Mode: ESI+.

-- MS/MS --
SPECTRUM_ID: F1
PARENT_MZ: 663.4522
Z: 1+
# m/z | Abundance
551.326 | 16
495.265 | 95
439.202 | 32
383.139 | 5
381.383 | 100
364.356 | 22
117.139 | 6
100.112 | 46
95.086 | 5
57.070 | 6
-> Likely formula C42H63O4P ([M+H]+, ion C42H64O4P+). Retention 17.9 min. CE 30.

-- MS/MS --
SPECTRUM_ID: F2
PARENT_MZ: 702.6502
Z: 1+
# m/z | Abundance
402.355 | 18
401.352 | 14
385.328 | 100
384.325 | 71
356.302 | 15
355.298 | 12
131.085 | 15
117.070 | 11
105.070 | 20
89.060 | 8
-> Small ions: 131.085 C10H11+, 117.070 C9H9+, 105.070 C8H9+, 89.060 C4H9O2+. The spectrum may be mixed. Retention 18.0 min. CE 30.

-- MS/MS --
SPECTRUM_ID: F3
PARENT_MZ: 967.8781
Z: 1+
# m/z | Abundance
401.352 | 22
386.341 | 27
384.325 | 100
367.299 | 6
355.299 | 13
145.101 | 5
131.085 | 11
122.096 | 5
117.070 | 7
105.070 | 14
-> Small ions: 145.101 C11H13+, 131.085 C10H11+, 117.070 C9H9+, 105.070 C8H9+. Retention 18.0 min. CE 30.

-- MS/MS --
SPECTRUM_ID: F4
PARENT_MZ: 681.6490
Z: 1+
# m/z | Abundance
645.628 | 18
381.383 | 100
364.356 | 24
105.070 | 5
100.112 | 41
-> Ion formula C42H85N2O4+; adduct and structure open. Retention 17.9 min. CE 30.

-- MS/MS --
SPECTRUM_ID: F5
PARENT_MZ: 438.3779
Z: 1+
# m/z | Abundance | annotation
239.148 | 26 | C10H23O6+
195.123 | 7 | C8H19O5+
177.112 | 12 | 
151.096 | 9 | C6H15O4+
133.086 | 78 | 
133.065 | 6 | C9H9O+
91.055 | 9 | C7H7+
89.060 | 100 | 
83.995 | 7 | 
67.000 | 6 | 
-> Likely formula C23H48O6 ([M+NH4]+, ion C23H52NO6+). Class: Organooxygen compounds. Retention 18.0 min. CE 30.
Chance of each structure for C23H48O6 [M+NH4]+: 2-[2-[2-[2-(2-tridecoxyethoxy)ethoxy]ethoxy]ethoxy]ethanol, CCCCCCCCCCCCCOCCOCCOCCOCCOCCO 0.13 | CCCCCCCCCCCC(C)OCCOCCOCCOCCOCCO (in silico) 0.08 | CCCCCCCC(CCCCC)OCCOCCOCCOCCOCCO 0.03 | something else 0.76

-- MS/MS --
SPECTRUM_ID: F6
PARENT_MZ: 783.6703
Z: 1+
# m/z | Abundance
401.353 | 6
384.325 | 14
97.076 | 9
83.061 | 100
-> Small ions: 97.076 C5H9N2+, 83.061 C4H7N2+. Retention 18.0 min. CE 30.

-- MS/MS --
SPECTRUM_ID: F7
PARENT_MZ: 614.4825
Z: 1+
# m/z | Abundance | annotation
569.203 | 6 | 
461.398 | 6 | 
378.952 | 7 | 
264.268 | 15 | C18H34N+
211.222 | 11 | 
211.205 | 51 | 
211.194 | 8 | 
177.112 | 12 | C8H17O4+
133.086 | 60 | C6H13O3+
89.060 | 100 | C4H9O2+
-> Likely formula C31H64O10 ([M+NH4]+, ion C31H68NO10+). Retention 18.0 min. CE 30.
Chance of each structure for C31H64O10 [M+NH4]+: CCCCCCCCCCCCCOCCOCCOCCOCCOCCOCCOCCOCCOCCO 0.15 | something else 0.85

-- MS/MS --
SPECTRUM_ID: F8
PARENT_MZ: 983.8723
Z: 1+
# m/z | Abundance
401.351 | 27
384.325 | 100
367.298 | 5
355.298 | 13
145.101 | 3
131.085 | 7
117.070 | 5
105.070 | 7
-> Small ions: 131.085 C10H11+, 105.070 C8H9+. Retention 17.9 min. CE 30.

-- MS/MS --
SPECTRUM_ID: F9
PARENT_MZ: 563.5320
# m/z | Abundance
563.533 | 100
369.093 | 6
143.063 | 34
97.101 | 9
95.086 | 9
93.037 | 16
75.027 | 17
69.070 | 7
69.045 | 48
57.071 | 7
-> Small ions: 97.101 C7H13+, 95.086 C7H11+, 69.070 C5H9+, 69.045 C3H5N2+. Retention 17.9 min. CE 30.

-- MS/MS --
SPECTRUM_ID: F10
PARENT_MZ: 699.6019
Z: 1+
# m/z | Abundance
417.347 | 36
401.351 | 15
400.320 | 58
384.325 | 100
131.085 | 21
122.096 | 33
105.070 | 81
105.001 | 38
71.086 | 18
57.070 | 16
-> Small ions: 131.085 C10H11+, 122.096 C8H12N+, 105.070 C8H9+, 71.086 C5H11+. Retention 17.9 min. CE 30.

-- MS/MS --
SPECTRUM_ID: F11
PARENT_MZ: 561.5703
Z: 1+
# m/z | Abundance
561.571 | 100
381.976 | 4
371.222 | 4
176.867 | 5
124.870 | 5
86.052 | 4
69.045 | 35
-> Small ions: 69.045 C3H5N2+. Candidate ion formulas, none certain: C37H73N2O+ 0.24. Retention 18.0 min. CE 30.

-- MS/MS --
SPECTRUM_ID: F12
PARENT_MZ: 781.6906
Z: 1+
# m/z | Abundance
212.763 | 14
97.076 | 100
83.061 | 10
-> Small ions: 97.076 C5H9N2+, 83.061 C4H7N2+. Retention 18.0 min. CE 30.

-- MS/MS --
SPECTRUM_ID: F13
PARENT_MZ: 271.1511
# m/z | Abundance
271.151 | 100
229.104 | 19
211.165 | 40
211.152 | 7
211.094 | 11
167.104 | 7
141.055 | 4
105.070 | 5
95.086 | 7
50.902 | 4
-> Neutral losses: C3H6 to 229.104. Small ions: 105.070 C8H9+, 95.086 C7H11+. Retention 17.9 min. CE 30.

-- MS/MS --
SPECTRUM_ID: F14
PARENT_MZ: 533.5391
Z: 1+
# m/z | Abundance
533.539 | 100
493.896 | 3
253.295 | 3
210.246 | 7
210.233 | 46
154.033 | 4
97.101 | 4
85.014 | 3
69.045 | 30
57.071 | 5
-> Small ions: 97.101 C7H13+, 69.045 C3H5N2+. Retention 17.9 min. CE 30.

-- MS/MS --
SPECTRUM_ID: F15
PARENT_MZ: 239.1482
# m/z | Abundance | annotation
217.175 | 6 | 
212.025 | 58 | 
202.865 | 6 | 
169.210 | 6 | 
163.075 | 38 | 
133.086 | 31 | C6H13O3+
105.034 | 29 | C7H5O+
89.060 | 100 | C4H9O2+
74.100 | 7 | 
59.050 | 24 | C3H7O+
-> [M+H]+ of C10H22O6; a weak lead is pentaethylene glycol, OCCOCCOCCOCCOCCO or something close to it. A better scan would help confirm this. Retention 17.9 min. CE 30.
Chance of each structure for C10H22O6 [M+H]+: pentaethylene glycol, OCCOCCOCCOCCOCCO 0.43 | something else 0.57

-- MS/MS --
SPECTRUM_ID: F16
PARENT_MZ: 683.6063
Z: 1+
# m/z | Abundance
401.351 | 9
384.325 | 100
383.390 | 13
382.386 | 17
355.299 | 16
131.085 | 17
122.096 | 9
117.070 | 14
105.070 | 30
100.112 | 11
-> Small ions: 131.085 C10H11+, 122.096 C8H12N+, 117.070 C9H9+, 105.070 C8H9+, 100.112 C6H14N+. Retention 17.9 min. CE 30.

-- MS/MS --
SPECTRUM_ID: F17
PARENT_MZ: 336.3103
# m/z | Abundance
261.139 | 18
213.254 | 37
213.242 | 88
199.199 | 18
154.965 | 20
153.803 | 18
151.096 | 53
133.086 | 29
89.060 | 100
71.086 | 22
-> [M+NH4]+ of C18H38O4; a weak lead is Triethylene Glycol Monododecyl Ether, CCCCCCCCCCCCOCCOCCOCCO or something close to it. Retention 17.9 min. CE 30.

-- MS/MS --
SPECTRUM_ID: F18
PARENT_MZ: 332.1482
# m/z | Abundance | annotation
309.225 | 7 | 
240.268 | 6 | 
212.161 | 6 | 
210.254 | 85 | 
186.079 | 6 | 
149.059 | 100 | C9H9O2+
121.002 | 6 | 
103.966 | 6 | 
91.055 | 9 | C7H7+
84.969 | 6 | 
-> Ion formula C18H22NO5+; adduct and structure open. A better scan would help confirm this. Retention 17.9 min. CE 30.

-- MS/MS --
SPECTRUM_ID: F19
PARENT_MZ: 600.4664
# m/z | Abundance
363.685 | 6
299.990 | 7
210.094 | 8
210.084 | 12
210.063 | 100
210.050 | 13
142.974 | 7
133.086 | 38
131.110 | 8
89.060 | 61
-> Small ions: 133.086 C6H13O3+, 89.060 C4H9O2+. Commonly read as 133.086 (polyethylene glycol unit), 89.060 (polyethylene glycol unit), though other structures fit. Retention 17.9 min. CE 30.

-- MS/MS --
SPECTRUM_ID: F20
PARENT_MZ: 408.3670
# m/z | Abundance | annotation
195.122 | 43 | C8H19O5+
177.111 | 13 | 
133.086 | 44 | 
89.060 | 100 | 
81.019 | 19 | CH5O4+
-> [M+NH4]+ of C22H46O5; a weak lead is 2-[2-[2-(2-tetradecoxyethoxy)ethoxy]ethoxy]ethanol, CCCCCCCCCCCCCCOCCOCCOCCOCCO or something close to it. Class: Organooxygen compounds. The spectrum may be mixed. Retention 17.9 min. CE 30.
Chance of each structure for C22H46O5 [M+NH4]+: 2-[2-[2-(2-tetradecoxyethoxy)ethoxy]ethoxy]ethanol, CCCCCCCCCCCCCCOCCOCCOCCOCCO 0.38 | something else 0.62

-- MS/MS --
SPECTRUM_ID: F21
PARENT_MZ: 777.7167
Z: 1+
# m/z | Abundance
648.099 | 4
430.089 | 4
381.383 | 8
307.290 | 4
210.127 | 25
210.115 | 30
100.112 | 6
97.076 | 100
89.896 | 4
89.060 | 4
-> Small ions: 100.112 C6H14N+, 97.076 C5H9N2+. Retention 17.9 min. CE 30.

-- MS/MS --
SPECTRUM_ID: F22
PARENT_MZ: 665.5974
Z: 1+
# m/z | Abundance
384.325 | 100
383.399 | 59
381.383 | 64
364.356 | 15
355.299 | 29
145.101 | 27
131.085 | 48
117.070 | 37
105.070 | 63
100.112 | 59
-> Small ions: 145.101 C11H13+, 131.085 C10H11+, 117.070 C9H9+, 105.070 C8H9+, 100.112 C6H14N+. The spectrum may be mixed. Retention 18.0 min. CE 30.

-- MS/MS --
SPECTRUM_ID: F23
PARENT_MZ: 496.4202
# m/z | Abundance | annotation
474.219 | 8 | 
291.034 | 7 | 
283.173 | 9 | 
227.242 | 8 | 
133.086 | 67 | 
126.996 | 7 | 
103.076 | 7 | C5H11O2+
89.060 | 100 | 
87.045 | 8 | C4H7O2+
83.902 | 7 | 
-> Ion formula probably C26H58NO7+. This spectrum alone may not be enough to confirm it. Retention 18.0 min. CE 30.
Chance of each structure for C26H54O7 [M+NH4]+: 3,6,9,12,15,18-Hexaoxadotriacontan-1-ol, CCCCCCCCCCCCCCOCCOCCOCCOCCOCCOCCO 0.27 | something else 0.73

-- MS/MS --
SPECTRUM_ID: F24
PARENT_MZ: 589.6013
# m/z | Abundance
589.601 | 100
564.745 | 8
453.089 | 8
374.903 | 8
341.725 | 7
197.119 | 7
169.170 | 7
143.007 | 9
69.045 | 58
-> Small ions: 169.170 C10H21N2+, 69.045 C3H5N2+. Candidate ion formulas, none certain: C39H77N2O+ 0.18. Retention 18.0 min. CE 30.

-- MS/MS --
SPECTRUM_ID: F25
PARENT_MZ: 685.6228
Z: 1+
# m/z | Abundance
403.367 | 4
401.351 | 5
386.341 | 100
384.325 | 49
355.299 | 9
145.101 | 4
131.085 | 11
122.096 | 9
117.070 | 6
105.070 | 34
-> Ion formula probably C44H81N2O3+. Retention 17.9 min. CE 30.

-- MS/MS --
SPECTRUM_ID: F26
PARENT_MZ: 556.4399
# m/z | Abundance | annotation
433.682 | 11 | 
416.865 | 12 | 
411.824 | 10 | 
407.012 | 11 | 
405.797 | 12 | 
177.111 | 17 | 
133.086 | 51 | C6H13O3+
89.060 | 100 | C4H9O2+
87.044 | 11 | C4H7O2+
64.964 | 10 | 
-> Likely formula C28H58O9 ([M+NH4]+, ion C28H62NO9+). A better scan would help confirm this. Retention 17.9 min. CE 30.
Chance of each structure for C28H58O9 [M+NH4]+: Octaethylene glycol monododecyl ether, CCCCCCCCCCCCOCCOCCOCCOCCOCCOCCOCCOCCO 0.47 | something else 0.53

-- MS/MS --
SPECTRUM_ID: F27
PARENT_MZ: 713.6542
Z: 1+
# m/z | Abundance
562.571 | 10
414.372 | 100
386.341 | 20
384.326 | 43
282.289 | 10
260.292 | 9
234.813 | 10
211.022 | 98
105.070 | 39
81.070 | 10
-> Small ions: 105.070 C8H9+, 81.070 C6H9+. Retention 17.9 min. CE 30.

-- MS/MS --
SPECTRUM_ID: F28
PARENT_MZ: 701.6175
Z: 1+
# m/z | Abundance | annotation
401.351 | 16 | 
384.325 | 100 | 
367.298 | 6 | 
355.298 | 14 | 
145.101 | 3 | 
131.085 | 9 | C10H11+
122.096 | 4 | 
117.070 | 8 | C9H9+
105.070 | 11 | C8H9+
-> Ion formula probably C44H81N2O4+. Class: Fatty Acyls. Retention 17.9 min. CE 30.
Chance of each structure for C44H80N2O4 [M+H]+: CCCCCCC(O)CCCCCCCCCCC(=O)NCc1cccc(CNC(=O)CCCCCCCCCCC(O)CCCCCC)c1 0.51 | something else 0.49

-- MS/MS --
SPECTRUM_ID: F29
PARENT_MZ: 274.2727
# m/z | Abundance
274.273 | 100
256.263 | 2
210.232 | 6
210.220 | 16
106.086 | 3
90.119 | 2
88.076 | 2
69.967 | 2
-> Ion formula probably C16H36NO2+. A better scan would help confirm this. Retention 17.9 min. CE 30.

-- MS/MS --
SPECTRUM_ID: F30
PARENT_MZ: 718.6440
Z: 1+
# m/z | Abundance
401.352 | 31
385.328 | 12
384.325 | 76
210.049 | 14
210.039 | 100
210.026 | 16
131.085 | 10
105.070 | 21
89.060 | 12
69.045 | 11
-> Small ions: 131.085 C10H11+, 105.070 C8H9+, 89.060 C4H9O2+, 69.045 C3H5N2+. Retention 18.0 min. CE 30.

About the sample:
Mass spectrometer: Thermo Q Exactive HF-X Orbitrap
Run type: pooled QC
Method: reversed phase C30, polarity switching
Sample: sec fraction: QC Pool; chromatography: Reversed phase; Thermo Accucore C30 (150 x 2.1 mm, 2.6 µm); material: Blood (plasma); sample source: Plasma VLDL Fraction
Project: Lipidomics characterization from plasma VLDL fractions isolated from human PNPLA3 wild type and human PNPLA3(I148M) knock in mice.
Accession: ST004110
